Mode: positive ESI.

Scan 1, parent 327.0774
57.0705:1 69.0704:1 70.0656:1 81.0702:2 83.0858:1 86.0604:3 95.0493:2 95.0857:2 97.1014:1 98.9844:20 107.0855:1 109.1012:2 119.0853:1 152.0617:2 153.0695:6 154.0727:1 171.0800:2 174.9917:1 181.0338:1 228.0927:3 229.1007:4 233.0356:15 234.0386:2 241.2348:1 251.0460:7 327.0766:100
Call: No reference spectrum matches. No confident formula. Fragments with one fitting formula: 109.1012 C8H13+, 97.1014 C7H13+, 95.0857 C7H11+, 95.0493 C6H7O+, 81.0702 C6H9+. It comes off at 2416 s.

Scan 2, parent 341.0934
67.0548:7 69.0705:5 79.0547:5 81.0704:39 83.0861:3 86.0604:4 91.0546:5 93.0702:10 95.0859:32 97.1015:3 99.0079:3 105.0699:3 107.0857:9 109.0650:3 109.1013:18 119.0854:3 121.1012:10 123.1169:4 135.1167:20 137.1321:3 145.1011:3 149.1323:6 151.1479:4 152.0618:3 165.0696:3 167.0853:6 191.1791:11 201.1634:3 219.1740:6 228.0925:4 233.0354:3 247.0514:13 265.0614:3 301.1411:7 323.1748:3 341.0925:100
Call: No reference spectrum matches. No confident formula. Fragments with one fitting formula: 145.1011 C11H13+, 137.1321 C10H17+, 135.1167 C10H15+, 123.1169 C9H15+, 119.0854 C9H11+, 109.1013 C8H13+, 109.0650 C7H9O+, 107.0857 C8H11+, 105.0699 C8H9+, 99.0079 C4H3O3+, 95.0859 C7H11+, 93.0702 C7H9+, 91.0546 C7H7+. It comes off at 2408 s.

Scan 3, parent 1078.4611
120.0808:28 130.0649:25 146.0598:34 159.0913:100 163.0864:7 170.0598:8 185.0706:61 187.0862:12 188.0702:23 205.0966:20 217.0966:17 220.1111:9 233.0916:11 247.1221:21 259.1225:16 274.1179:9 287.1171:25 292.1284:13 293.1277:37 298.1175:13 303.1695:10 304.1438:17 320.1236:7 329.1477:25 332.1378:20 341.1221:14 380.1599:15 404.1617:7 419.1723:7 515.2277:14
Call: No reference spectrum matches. No confident formula. Fragments with one fitting formula: 159.0913 C10H11N2+, 130.0649 C9H8N+, 120.0808 C8H10N+. Often a marker: 159.0913 (tryptophan immonium), 130.0649 (indole methylene), 120.0808 (phenylalanine immonium); isomers are possible. It comes off at 2409 s.

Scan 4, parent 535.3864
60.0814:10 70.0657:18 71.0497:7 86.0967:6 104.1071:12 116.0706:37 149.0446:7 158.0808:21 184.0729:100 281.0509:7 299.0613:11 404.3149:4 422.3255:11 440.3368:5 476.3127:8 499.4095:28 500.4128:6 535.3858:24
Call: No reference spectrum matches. No confident formula. Fragments with one fitting formula: 158.0808 C7H12NO3+, 149.0446 C5H9O5+, 116.0706 C5H10NO2+, 104.1071 C5H14NO+, 86.0967 C5H12N+. It comes off at 2421 s.

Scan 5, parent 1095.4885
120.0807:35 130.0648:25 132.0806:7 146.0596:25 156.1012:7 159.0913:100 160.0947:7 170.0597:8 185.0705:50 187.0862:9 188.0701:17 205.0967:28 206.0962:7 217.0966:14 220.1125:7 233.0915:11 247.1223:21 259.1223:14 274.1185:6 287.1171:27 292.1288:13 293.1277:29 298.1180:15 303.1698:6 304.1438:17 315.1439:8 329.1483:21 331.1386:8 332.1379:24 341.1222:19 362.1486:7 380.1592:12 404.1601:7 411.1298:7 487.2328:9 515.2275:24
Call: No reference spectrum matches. No confident formula. Fragments with one fitting formula: 159.0913 C10H11N2+, 132.0806 C9H10N+, 130.0648 C9H8N+, 120.0807 C8H10N+. Often a marker: 159.0913 (tryptophan immonium), 130.0648 (indole methylene), 120.0807 (phenylalanine immonium); isomers are possible. It comes off at 2417 s.

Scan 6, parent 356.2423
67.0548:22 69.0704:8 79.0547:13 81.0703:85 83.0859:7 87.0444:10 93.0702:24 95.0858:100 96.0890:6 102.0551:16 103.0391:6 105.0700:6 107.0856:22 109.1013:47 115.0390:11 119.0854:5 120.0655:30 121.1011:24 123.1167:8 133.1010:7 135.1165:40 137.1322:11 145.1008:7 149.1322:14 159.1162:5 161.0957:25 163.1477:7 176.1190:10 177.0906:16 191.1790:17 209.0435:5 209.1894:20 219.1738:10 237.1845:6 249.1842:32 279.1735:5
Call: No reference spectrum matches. No confident formula. Fragments with one fitting formula: 163.1477 C12H19+, 149.1322 C11H17+, 145.1008 C11H13+, 137.1322 C10H17+, 135.1165 C10H15+, 133.1010 C10H13+, 123.1167 C9H15+, 120.0655 C4H10NO3+, 119.0854 C9H11+, 115.0390 C5H7O3+, 109.1013 C8H13+, 107.0856 C8H11+, 105.0700 C8H9+, 103.0391 C4H7O3+, 102.0551 C4H8NO2+, 95.0858 C7H11+, 93.0702 C7H9+, 87.0444 C4H7O2+. It comes off at 2420 s.

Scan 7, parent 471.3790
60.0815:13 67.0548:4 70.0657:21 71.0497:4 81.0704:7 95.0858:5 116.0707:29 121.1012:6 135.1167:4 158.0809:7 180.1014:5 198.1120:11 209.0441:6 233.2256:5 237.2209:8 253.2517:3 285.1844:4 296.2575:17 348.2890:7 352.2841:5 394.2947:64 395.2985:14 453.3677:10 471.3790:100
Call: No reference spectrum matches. No confident formula. Fragments with one fitting formula: 158.0809 C7H12NO3+, 135.1167 C10H15+, 116.0707 C5H10NO2+, 95.0858 C7H11+. It comes off at 2410 s.

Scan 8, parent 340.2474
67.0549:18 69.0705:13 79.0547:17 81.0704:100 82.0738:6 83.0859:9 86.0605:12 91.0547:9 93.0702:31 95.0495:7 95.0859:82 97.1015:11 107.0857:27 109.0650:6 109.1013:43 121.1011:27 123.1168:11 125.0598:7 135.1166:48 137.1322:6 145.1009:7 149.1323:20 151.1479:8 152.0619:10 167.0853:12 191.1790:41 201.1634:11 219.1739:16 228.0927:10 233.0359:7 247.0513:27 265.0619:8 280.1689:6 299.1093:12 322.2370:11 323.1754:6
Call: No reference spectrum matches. No confident formula. Fragments with one fitting formula: 151.1479 C11H19+, 149.1323 C11H17+, 137.1322 C10H17+, 135.1166 C10H15+, 125.0598 C7H9O2+, 123.1168 C9H15+, 109.1013 C8H13+, 109.0650 C7H9O+, 107.0857 C8H11+, 95.0859 C7H11+, 95.0495 C6H7O+, 93.0702 C7H9+. It comes off at 2409 s.

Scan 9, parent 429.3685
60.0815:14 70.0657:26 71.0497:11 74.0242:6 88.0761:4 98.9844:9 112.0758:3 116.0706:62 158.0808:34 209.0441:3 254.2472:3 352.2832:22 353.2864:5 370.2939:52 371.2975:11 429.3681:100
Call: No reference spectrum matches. No confident formula. Fragments with one fitting formula: 158.0808 C7H12NO3+, 116.0706 C5H10NO2+, 112.0758 C6H10NO+. It comes off at 2419 s.

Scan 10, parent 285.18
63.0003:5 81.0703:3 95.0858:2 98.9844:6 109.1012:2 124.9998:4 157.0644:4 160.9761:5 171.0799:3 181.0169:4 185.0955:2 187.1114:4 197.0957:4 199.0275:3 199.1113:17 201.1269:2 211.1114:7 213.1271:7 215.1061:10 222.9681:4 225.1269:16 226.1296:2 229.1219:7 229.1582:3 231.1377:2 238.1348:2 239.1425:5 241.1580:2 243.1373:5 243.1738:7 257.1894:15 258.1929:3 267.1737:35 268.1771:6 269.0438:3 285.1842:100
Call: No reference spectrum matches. No confident formula. Fragments with one fitting formula: 109.1012 C8H13+, 95.0858 C7H11+. It comes off at 2408 s.

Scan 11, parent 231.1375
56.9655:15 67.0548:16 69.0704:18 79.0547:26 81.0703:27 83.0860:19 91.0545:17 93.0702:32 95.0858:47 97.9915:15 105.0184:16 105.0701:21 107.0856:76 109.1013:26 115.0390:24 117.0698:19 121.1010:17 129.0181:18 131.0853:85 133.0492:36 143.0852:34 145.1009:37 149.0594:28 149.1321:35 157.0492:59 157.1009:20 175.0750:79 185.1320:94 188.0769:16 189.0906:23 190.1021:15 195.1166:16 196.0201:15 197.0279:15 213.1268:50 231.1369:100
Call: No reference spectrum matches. No confident formula. Fragments with one fitting formula: 157.1009 C12H13+, 149.1321 C11H17+, 145.1009 C11H13+, 143.0852 C11H11+, 131.0853 C10H11+, 117.0698 C9H9+, 109.1013 C8H13+, 107.0856 C8H11+, 105.0701 C8H9+, 95.0858 C7H11+, 93.0702 C7H9+, 91.0545 C7H7+. Often a marker: 91.0545 (benzyl or tropylium); isomers are possible. It comes off at 2415 s.

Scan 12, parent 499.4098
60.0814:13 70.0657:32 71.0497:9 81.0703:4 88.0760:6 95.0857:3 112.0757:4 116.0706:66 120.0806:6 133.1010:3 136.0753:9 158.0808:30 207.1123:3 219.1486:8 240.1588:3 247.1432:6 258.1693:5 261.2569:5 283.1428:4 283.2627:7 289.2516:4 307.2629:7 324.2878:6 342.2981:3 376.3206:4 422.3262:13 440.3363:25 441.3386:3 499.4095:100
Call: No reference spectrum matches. No confident formula. Fragments with one fitting formula: 158.0808 C7H12NO3+, 136.0753 C8H10NO+, 120.0806 C8H10N+, 116.0706 C5H10NO2+, 112.0757 C6H10NO+, 88.0760 C4H10NO+. It comes off at 2415 s.

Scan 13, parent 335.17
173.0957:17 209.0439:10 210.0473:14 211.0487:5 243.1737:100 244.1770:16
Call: Reads as calcium adduct ion (CaC13H31N2O3S+). It comes off at 2414 s.

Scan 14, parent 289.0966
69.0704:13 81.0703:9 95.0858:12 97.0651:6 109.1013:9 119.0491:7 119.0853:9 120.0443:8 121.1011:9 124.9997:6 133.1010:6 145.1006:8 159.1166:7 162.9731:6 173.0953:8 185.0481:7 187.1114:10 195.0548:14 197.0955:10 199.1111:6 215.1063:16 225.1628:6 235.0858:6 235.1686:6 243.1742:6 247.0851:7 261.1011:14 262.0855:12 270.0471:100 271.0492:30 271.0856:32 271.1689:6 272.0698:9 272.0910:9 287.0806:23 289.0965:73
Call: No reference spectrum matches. No confident formula. Fragments with one fitting formula: 145.1006 C11H13+, 133.1010 C10H13+, 119.0853 C9H11+, 109.1013 C8H13+, 97.0651 C6H9O+, 95.0858 C7H11+. It comes off at 2413 s.

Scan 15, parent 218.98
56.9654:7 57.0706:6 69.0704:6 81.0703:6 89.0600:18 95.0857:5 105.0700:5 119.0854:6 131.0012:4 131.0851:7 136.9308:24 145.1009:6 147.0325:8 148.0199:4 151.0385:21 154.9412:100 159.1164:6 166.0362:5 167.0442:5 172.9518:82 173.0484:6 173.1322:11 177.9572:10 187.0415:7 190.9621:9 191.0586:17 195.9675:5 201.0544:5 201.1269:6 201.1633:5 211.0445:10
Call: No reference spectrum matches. No confident formula. It comes off at 2407 s.

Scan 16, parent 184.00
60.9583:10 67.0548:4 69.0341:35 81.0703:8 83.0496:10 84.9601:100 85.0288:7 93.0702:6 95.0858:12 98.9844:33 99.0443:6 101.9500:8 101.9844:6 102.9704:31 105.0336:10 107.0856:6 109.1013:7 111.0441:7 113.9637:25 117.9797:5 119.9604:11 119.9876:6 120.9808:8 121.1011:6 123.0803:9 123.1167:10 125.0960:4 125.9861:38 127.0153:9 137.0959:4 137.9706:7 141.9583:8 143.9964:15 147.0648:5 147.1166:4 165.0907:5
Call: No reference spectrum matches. No confident formula. It comes off at 2421 s.

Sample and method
Organism: Aspergillus wentii
Mass spectrometer: Q Exactive
Title: FAC-MS A terreus
